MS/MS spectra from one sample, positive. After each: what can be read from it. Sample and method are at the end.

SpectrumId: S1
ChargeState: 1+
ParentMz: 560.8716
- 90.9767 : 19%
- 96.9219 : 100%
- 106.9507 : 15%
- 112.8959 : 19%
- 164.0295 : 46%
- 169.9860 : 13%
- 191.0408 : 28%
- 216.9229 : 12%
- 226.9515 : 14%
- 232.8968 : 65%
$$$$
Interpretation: Likely inorganic or metal-containing ion. (p = 0.80). Retention 0.6 min.

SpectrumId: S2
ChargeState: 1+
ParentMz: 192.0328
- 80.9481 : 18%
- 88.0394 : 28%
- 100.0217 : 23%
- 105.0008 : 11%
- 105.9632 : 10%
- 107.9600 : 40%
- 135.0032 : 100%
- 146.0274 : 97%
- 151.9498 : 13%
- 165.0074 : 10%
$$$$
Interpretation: Ion C6H10NO4S+, likely [M+H]+ of C6H9NO4S; structure open. Retention 0.8 min.

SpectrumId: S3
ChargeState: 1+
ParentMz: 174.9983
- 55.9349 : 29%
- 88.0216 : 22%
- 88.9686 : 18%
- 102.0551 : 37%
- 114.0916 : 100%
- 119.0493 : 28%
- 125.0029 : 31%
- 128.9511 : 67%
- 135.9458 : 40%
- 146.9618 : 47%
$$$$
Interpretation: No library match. Formula: undetermined. Retention 1.2 min.

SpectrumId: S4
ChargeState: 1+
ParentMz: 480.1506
- 73.0289 : 7% (C3H5O2+)
- 85.0285 : 7% (C4H5O2+)
- 123.0444 : 7% (C7H7O2+)
- 141.0187 : 11% (C6H5O4+)
- 159.0293 : 6% (C6H7O5+)
- 165.0546 : 7% (C9H9O3+)
- 193.0498 : 6% (C10H9O4+)
- 269.0818 : 7% (C16H13O4+)
- 287.0915 : 100% (C16H15O5+)
- 288.0948 : 21%
$$$$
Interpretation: Ion C22H26NO11+, likely [M+NH4]+ of C22H22O11; structure open. (p = 0.81). Retention 4.5 min.

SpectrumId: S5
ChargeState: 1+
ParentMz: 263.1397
- 70.0655 : 100% (C4H8N+)
- 80.9482 : 5%
- 88.0250 : 5%
- 123.0808 : 8% (C8H11O+)
- 130.0503 : 36% (C5H8NO3+)
- 154.9085 : 7%
- 197.0213 : 6%
- 204.8695 : 6%
- 246.2067 : 8%
- 263.1390 : 13% (C14H19N2O3+ precursor)
$$$$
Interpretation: Ion formula probably C14H19N2O3+. (p = 0.61). Retention 2.9 min.
Possible structures for C14H18N2O3 [M+H]+ (probability): 0.23 Prolylyphenylalanine, O=C(O)C(Cc1ccccc1)NC(=O)C1CCCN1; 0.77 something else

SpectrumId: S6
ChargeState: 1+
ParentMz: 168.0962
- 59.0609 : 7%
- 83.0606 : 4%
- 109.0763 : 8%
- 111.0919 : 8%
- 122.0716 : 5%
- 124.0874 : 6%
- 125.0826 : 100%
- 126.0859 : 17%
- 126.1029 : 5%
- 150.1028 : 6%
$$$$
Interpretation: Ion C7H11N4O+, likely [M+H]+ of C7H10N4O; structure open. Likely class: Organonitrogen compounds. The selected precursor is its M+1 isotope peak. (p = 0.89). Retention 9.5 min.

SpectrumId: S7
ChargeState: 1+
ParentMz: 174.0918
- 60.0561 : 8%
- 70.0655 : 11% (C4H8N+)
- 86.0965 : 16%
- 95.0857 : 9%
- 100.1123 : 46%
- 125.0029 : 11%
- 128.1437 : 23%
- 130.0656 : 100% (C9H8N+ (loss of C2H4O))
- 158.0603 : 14% (C10H8NO+ (loss of CH4))
- 174.0918 : 58% (C11H12NO+ precursor)
$$$$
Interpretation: Ion formula probably C11H12NO+. (p = 0.76). Retention 3.5 min.

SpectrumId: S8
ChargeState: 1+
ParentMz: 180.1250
- 95.0605 : 40% (C5H7N2+ (loss of C3H7N3))
- 116.9722 : 40%
- 122.0716 : 38% (C6H8N3+ (loss of C2H6N2))
- 137.0827 : 100% (C6H9N4+ (loss of C2H5N))
- 138.0860 : 32%
- 138.1031 : 57% (C7H12N3+ (loss of CH2N2))
- 139.0619 : 34%
- 139.0983 : 49% (C6H11N4+ (loss of C2H3N))
- 164.1186 : 35%
- 180.1248 : 44% (C8H14N5+ precursor)
$$$$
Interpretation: Ion formula probably C8H14N5+. (p = 0.58). Retention 8.9 min.

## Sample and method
Sample origin: Rattus norvegicus
MS platform: Q Exactive
Sample: sex: male
Project: Nicotine Feeding Response Metabolomics
Accession: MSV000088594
